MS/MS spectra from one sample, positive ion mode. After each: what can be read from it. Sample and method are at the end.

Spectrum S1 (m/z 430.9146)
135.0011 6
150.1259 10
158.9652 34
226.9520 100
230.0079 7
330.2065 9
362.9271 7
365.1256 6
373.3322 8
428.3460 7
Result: Reads as inorganic or metal-containing ion. Retention 14.0 min.

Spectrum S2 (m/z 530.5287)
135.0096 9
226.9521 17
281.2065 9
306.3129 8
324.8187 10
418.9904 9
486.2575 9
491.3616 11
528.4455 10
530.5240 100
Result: Best ion formula, uncertain: C34H69NNaO+. Another ion of the same compound would help confirm this. Retention 14.0 min.

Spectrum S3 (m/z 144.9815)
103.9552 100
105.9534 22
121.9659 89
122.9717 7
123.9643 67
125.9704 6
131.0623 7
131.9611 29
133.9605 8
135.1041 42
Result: Reads as inorganic or metal-containing ion. Retention 14.0 min.

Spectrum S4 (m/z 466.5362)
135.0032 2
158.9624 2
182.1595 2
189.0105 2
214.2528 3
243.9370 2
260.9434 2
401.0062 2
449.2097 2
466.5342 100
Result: Best ion formula, uncertain: C32H68N+. Retention 14.0 min.

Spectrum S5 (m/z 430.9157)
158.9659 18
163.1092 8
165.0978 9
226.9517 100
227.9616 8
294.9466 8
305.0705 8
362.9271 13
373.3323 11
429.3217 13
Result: Reads as inorganic or metal-containing ion. This scan alone may not settle the call. Retention 14.2 min.

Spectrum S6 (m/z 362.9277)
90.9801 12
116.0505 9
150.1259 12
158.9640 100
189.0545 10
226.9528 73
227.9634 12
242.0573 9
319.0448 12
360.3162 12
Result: Reads as inorganic or metal-containing ion. This scan alone may not settle the call. Retention 14.5 min.

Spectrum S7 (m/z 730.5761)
164.0064 16
184.0713 26 C5H15NO4P+
226.9533 16
308.2970 24 C20H38NO+
589.5527 100 C39H73O3+
590.5579 41
591.5621 21
727.4489 15
727.5473 35
730.5699 36 C41H81NO7P+ precursor
Result: Best ion formula, uncertain: C41H81NO7P+. Likely class: Glycerophospholipids. Retention 14.5 min.

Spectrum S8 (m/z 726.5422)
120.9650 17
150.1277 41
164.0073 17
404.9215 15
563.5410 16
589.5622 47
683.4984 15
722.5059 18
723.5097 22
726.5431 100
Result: Best ion formula, uncertain: C39H78NNaO7P+. Another ion of the same compound would help confirm this. Retention 14.5 min.

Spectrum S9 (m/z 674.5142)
200.9535 26
226.9543 20
325.2735 100 C20H37O3+
326.2790 26
350.2433 60
351.2496 29
406.2675 22 C20H41NO5P+
448.2825 19 C22H43NO6P+
533.4922 40 C35H65O3+
674.5136 45 C37H73NO7P+ precursor
Result: A weak lead: PE O-32:2, C37H72NO7P, [M+H]+. Retention 14.5 min.

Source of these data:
Sample origin: Streptococcus sp. C150
Acquired on: maXis
Preparation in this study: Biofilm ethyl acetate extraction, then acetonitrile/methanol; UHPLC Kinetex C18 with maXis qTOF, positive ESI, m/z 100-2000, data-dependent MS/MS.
Material: biofilm extract
Title: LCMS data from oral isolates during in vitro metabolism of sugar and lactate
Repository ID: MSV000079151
